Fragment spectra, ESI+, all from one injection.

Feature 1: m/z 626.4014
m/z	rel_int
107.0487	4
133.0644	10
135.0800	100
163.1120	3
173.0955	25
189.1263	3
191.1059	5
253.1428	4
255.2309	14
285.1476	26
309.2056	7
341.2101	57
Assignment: By mass alone: 135.0800 C9H11O+. Eluted at 1224 s.

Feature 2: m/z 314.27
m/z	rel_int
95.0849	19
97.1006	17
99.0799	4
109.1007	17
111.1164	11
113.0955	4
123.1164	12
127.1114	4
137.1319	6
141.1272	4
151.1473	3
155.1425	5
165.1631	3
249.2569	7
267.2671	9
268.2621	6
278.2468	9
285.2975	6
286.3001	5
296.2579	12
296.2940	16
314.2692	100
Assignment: By mass alone: 165.1631 C12H21+, 155.1425 C10H19O+, 151.1473 C11H19+, 141.1272 C9H17O+, 137.1319 C10H17+, 127.1114 C8H15O+, 123.1164 C9H15+, 113.0955 C7H13O+, 111.1164 C8H15+, 109.1007 C8H13+, 99.0799 C6H11O+, 97.1006 C7H13+, 95.0849 C7H11+. Eluted at 1226 s.

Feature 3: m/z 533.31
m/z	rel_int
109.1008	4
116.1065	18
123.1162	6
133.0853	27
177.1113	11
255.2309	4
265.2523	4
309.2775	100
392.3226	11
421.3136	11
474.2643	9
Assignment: By mass alone: 133.0853 C6H13O3+, 123.1162 C9H15+, 116.1065 C6H14NO+. Eluted at 1239 s.

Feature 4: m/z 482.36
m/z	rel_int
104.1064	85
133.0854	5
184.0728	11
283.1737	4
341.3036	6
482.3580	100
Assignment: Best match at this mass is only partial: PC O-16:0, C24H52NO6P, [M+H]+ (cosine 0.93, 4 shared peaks). By mass alone: 133.0854 C6H13O3+, 104.1064 C5H14NO+. Eluted at 1247 s.

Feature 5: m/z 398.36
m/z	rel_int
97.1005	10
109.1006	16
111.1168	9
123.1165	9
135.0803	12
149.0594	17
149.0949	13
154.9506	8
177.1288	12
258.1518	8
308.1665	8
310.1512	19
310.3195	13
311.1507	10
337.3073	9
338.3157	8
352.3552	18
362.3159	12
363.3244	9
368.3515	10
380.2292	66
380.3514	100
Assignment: By mass alone: 135.0803 C9H11O+, 123.1165 C9H15+, 111.1168 C8H15+, 109.1006 C8H13+, 97.1005 C7H13+. Eluted at 1256 s.

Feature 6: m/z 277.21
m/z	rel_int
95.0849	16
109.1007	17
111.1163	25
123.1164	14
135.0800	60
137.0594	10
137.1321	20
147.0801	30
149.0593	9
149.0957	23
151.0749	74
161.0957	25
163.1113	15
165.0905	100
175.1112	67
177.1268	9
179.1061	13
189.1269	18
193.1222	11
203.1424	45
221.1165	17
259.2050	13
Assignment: By mass alone: 111.1163 C8H15+. Eluted at 1260 s.

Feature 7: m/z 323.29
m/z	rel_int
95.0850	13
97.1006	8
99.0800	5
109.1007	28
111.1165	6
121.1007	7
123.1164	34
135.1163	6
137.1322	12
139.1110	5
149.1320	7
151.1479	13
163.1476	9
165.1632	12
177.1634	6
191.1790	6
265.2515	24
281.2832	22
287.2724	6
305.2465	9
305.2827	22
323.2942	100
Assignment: By mass alone: 123.1164 C9H15+, 121.1007 C9H13+, 111.1165 C8H15+, 109.1007 C8H13+, 99.0800 C6H11O+, 97.1006 C7H13+, 95.0850 C7H11+. Eluted at 1270 s.

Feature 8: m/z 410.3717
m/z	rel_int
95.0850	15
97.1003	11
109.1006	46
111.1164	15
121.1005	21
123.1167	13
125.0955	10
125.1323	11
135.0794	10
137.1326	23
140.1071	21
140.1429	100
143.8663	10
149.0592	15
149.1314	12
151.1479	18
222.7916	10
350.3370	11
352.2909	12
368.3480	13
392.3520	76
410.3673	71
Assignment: By mass alone: 151.1479 C11H19+, 149.1314 C11H17+, 140.1429 C9H18N+, 140.1071 C8H14NO+, 137.1326 C10H17+, 125.1323 C9H17+, 125.0955 C8H13O+, 123.1167 C9H15+, 121.1005 C9H13+, 111.1164 C8H15+, 109.1006 C8H13+, 97.1003 C7H13+, 95.0850 C7H11+. Eluted at 1284 s.

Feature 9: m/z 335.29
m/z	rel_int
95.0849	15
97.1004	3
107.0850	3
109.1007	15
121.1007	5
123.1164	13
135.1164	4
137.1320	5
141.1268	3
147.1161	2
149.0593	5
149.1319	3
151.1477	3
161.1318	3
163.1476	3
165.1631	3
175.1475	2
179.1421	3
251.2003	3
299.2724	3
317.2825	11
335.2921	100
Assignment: By mass alone: 141.1268 C9H17O+, 135.1164 C10H15+, 123.1164 C9H15+, 121.1007 C9H13+, 109.1007 C8H13+, 107.0850 C8H11+, 97.1004 C7H13+, 95.0849 C7H11+. Eluted at 1287 s.

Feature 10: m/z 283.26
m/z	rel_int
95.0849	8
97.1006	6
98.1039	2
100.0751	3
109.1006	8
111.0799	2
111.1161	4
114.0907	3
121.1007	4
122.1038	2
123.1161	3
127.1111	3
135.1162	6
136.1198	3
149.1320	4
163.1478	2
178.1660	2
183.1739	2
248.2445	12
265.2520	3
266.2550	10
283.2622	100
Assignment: Not annotated. Eluted at 1291 s.

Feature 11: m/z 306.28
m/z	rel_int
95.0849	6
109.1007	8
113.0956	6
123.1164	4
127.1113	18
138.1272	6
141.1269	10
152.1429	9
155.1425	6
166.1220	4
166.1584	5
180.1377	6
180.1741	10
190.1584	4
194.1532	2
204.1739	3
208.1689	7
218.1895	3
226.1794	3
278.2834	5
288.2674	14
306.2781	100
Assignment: By mass alone: 166.1584 C11H20N+, 166.1220 C10H16NO+, 155.1425 C10H19O+, 152.1429 C10H18N+, 141.1269 C9H17O+, 138.1272 C9H16N+, 127.1113 C8H15O+, 123.1164 C9H15+, 113.0956 C7H13O+, 109.1007 C8H13+, 95.0849 C7H11+. Eluted at 1298 s.

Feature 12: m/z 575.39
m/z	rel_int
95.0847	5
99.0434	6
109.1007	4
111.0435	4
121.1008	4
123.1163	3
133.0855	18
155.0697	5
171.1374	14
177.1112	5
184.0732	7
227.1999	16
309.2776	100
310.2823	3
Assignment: By mass alone: 171.1374 C10H19O2+, 133.0855 C6H13O3+, 95.0847 C7H11+. Eluted at 1311 s.

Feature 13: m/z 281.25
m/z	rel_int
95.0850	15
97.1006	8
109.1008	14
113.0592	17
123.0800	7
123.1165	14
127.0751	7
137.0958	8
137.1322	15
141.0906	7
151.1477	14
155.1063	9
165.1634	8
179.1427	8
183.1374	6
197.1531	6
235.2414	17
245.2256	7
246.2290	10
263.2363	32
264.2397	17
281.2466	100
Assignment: Unassigned. Eluted at 1316 s.

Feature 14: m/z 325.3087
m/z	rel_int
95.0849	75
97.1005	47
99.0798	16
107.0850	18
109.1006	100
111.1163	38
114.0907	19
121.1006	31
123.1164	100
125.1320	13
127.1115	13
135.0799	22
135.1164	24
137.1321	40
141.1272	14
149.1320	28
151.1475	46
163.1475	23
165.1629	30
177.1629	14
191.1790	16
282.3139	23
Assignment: By mass alone: 165.1629 C12H21+, 151.1475 C11H19+, 141.1272 C9H17O+, 137.1321 C10H17+, 127.1115 C8H15O+, 125.1320 C9H17+, 123.1164 C9H15+, 121.1006 C9H13+, 111.1163 C8H15+, 109.1006 C8H13+, 107.0850 C8H11+, 97.1005 C7H13+, 95.0849 C7H11+. Eluted at 1316 s.

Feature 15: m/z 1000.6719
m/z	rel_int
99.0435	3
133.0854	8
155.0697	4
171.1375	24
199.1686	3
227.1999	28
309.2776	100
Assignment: By mass alone: 171.1375 C10H19O2+, 133.0854 C6H13O3+. Eluted at 1323 s.

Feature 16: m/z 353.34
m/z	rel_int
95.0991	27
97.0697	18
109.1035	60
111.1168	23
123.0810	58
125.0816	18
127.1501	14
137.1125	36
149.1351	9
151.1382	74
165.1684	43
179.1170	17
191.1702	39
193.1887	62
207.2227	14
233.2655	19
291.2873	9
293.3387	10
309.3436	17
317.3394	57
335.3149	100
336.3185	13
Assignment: By mass alone: 125.0816 C5H9N4+, 111.1168 C8H15+. Eluted at 1353 s.

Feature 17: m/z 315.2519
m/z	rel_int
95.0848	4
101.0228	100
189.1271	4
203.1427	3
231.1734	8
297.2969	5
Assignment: By mass alone: 101.0228 C4H5O3+. Eluted at 1358 s.

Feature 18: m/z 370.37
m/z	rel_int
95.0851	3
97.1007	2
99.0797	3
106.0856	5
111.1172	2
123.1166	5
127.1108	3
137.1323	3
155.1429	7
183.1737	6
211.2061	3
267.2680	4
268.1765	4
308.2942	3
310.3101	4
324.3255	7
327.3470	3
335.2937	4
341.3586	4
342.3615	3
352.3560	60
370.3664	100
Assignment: By mass alone: 155.1429 C10H19O+, 123.1166 C9H15+, 106.0856 C4H12NO2+, 95.0851 C7H11+. Eluted at 1403 s.

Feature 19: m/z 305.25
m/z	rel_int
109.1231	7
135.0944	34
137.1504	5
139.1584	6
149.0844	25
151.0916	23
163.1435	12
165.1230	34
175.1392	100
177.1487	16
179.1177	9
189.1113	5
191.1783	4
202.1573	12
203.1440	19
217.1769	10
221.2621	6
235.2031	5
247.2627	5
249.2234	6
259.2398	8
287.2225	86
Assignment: No confident match or formula. Eluted at 1410 s.

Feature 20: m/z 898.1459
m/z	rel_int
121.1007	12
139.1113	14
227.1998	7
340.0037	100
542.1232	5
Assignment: By mass alone: 139.1113 C9H15O+, 121.1007 C9H13+. Eluted at 1417 s.

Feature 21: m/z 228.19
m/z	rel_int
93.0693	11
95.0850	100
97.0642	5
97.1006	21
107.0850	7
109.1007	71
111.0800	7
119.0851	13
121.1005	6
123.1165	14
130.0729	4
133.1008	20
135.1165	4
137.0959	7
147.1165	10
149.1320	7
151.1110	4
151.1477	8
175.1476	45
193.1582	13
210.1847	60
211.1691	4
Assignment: No annotation. Eluted at 1424 s.

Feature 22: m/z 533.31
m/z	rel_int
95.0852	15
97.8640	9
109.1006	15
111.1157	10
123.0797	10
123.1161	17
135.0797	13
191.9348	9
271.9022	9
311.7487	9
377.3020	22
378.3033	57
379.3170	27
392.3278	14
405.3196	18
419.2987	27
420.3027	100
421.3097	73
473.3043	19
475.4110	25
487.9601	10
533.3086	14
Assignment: By mass alone: 123.1161 C9H15+, 111.1157 C8H15+, 109.1006 C8H13+, 95.0852 C7H11+. Eluted at 1433 s.

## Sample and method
Source: Homo sapiens
Mass spectrometer: LTQ Orbitrap Velos
Treatment: mock infection
Method: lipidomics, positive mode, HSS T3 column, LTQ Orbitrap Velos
Extract: MPLEx chloroform phase (lipids)
Material: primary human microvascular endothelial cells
Time: 12 h
Dataset: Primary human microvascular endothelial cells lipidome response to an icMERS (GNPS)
